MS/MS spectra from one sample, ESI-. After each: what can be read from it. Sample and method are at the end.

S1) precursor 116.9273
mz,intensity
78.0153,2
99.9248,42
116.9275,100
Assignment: Likely inorganic or metal-containing ion. This scan alone may not settle the call. Estimated probability 0.78. RT = 10 s

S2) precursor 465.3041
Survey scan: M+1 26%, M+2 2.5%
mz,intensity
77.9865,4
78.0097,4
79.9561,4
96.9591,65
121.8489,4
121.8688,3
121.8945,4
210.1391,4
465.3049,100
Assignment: Best ion formula, uncertain: C27H45O4S-. RT = 132 s

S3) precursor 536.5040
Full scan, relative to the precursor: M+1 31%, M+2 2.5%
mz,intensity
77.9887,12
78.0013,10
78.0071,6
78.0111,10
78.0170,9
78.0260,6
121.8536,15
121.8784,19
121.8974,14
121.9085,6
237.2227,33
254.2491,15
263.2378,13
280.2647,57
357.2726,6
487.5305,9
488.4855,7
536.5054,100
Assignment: Ion formula C34H66NO3-; adduct and structure open. This scan alone may not settle the call. RT = 140 s

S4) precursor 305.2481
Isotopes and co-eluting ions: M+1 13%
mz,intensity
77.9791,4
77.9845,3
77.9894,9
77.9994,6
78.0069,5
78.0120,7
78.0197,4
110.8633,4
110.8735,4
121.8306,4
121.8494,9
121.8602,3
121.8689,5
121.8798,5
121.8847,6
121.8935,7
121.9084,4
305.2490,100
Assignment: Best ion formula, uncertain: C20H33O2-. RT = 145 s

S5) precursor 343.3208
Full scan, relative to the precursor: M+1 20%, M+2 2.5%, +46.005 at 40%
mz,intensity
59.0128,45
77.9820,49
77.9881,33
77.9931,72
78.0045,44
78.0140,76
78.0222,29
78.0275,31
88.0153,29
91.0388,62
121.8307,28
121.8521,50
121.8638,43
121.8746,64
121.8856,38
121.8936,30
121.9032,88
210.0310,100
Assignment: Best ion formula, uncertain: C21H43O3-. Some main peaks are unassigned, so the spectrum may be mixed. RT = 147 s

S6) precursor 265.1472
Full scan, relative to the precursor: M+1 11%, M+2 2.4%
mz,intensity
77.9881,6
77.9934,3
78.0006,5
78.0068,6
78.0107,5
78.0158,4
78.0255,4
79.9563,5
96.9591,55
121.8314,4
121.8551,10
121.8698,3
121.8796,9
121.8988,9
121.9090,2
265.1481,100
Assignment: Ion formula C12H25O4S-; adduct and structure open. This scan alone may not settle the call. RT = 151 s

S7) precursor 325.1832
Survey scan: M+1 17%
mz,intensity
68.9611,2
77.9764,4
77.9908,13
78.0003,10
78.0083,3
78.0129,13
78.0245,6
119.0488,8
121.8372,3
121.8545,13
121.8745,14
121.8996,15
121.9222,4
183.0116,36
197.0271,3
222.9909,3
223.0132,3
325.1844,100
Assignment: Best ion formula, uncertain: C18H29O3S-. The call may need more than this one scan. RT = 155 s

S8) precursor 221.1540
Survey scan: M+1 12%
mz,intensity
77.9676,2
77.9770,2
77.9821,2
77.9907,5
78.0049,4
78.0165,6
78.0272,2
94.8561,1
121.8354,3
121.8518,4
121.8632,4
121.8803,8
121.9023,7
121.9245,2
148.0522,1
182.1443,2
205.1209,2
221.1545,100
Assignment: Ion formula C14H21O2-; adduct and structure open. May be an in-source fragment. RT = 164 s

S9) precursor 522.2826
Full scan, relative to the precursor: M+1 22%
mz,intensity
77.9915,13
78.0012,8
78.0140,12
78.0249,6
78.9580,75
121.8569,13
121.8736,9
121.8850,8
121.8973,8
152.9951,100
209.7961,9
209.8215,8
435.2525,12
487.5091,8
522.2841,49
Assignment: Ion formula C24H45NO9P-; adduct and structure open. RT = 165 s

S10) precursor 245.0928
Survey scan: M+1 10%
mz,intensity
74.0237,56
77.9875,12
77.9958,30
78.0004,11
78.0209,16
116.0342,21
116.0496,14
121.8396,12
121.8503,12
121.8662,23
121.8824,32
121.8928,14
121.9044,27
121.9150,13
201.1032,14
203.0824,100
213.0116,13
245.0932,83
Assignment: Tentatively N-Acetyltryptophan, CC(=O)NC(Cc1c[nH]c2ccccc12)C(=O)O (C13H14N2O3, [M-H]-). RT = 255 s

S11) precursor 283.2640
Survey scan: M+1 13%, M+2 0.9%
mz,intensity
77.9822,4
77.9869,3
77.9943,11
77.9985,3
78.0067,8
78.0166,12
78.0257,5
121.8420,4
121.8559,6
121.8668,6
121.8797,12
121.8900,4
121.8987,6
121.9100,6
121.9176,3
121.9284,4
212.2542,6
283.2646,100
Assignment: Best ion formula, uncertain: C18H35O2-. RT = 313 s

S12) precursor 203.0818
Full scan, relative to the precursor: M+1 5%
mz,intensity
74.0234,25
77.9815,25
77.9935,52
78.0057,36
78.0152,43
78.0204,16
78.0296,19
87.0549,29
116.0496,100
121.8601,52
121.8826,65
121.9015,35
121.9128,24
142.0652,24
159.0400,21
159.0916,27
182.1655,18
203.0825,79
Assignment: Best ion formula, uncertain: C11H11N2O2-. Some main peaks are unassigned, so the spectrum may be mixed. RT = 489 s

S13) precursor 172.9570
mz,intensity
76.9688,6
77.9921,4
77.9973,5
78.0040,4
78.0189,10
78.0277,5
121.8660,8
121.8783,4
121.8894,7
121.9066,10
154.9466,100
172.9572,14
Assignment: Likely inorganic or metal-containing ion. This scan alone may not settle the call. Estimated probability 0.78. RT = 498 s

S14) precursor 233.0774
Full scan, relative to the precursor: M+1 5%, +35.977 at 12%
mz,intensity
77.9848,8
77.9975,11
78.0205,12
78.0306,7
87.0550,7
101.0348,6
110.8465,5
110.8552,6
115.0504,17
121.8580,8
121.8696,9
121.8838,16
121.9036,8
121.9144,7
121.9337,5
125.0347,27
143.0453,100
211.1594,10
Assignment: Best ion formula, uncertain: C8H13N2O6-. The call may need more than this one scan. RT = 523 s

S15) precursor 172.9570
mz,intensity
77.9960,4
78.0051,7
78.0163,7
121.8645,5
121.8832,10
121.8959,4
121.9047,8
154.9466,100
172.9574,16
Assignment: Likely inorganic or metal-containing ion. This scan alone may not settle the call. Estimated probability 0.78. RT = 574 s

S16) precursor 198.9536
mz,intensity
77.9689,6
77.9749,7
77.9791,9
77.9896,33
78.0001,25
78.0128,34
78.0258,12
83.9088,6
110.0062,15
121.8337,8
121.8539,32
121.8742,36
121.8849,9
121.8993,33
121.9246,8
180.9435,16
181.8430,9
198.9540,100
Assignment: Likely inorganic or metal-containing ion. Estimated probability 0.65. RT = 641 s

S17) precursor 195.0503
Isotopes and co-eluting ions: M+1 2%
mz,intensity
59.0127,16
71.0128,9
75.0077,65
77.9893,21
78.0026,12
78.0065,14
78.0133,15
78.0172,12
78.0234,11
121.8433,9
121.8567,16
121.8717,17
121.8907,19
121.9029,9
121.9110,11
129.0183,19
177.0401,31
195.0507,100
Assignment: Ion formula C6H11O7-; adduct and structure open. This scan alone may not settle the call. RT = 645 s

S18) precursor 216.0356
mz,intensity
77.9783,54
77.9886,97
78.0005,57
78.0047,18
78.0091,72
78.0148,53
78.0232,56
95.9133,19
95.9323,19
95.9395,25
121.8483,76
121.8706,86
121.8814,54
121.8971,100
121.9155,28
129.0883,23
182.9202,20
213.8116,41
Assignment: Likely inorganic or metal-containing ion. Estimated probability 0.65. RT = 648 s

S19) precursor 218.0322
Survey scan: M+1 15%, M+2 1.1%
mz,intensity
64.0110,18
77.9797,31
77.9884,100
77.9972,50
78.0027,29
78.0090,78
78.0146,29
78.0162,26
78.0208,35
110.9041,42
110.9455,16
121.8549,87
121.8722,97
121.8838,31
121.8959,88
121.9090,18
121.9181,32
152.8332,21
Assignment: Likely inorganic or metal-containing ion. Estimated probability 0.65. RT = 654 s

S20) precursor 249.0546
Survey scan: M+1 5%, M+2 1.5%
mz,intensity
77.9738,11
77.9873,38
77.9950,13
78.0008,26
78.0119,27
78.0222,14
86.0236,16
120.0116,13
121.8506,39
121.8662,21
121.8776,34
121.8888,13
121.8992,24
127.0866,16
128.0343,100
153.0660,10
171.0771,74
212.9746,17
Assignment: Best ion formula, uncertain: C8H13N2O5S-. This scan alone may not settle the call. RT = 677 s

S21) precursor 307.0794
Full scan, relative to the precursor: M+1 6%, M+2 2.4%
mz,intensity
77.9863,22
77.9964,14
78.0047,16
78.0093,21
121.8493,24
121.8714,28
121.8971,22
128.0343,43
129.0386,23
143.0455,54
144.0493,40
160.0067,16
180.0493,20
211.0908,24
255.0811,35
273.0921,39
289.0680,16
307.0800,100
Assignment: Formula: undetermined. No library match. RT = 693 s

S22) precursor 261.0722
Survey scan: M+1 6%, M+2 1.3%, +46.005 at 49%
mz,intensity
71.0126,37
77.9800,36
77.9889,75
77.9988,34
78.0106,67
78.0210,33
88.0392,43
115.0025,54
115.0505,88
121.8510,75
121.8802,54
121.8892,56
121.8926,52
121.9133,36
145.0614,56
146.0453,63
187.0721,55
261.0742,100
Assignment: Precursor loses C2H2O3 to 187.0721. Formula: undetermined. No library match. RT = 705 s

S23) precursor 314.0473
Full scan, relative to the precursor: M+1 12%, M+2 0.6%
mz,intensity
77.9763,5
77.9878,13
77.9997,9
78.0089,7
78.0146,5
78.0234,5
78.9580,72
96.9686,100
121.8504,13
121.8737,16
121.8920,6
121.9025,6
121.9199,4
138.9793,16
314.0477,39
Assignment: Likely inorganic or metal-containing ion. Estimated probability 0.80. RT = 748 s

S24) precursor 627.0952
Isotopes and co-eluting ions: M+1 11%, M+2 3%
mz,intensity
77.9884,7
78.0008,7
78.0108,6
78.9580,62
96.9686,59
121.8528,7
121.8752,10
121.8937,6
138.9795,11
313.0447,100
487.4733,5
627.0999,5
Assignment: Ion formula C16H29N4O18P2-; adduct and structure open. RT = 752 s

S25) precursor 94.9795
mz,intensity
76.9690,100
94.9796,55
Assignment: Likely inorganic or metal-containing ion. Estimated probability 0.80. RT = 774 s

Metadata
Sample origin: Mus musculus
Mass spectrometer: Thermo Q Exactive HF hybrid Orbitrap
Run details: material: cultured cells; treatment: DRP-104 (sirpiglenastat, DON pro-drug); chromatography: HILIC; SeQuant ZIC- pHILIC (150 x 2.1mm, 5um)
Data set: Targeting Pancreatic Cancer Metabolic Dependencies through Glutamine Antagonism.
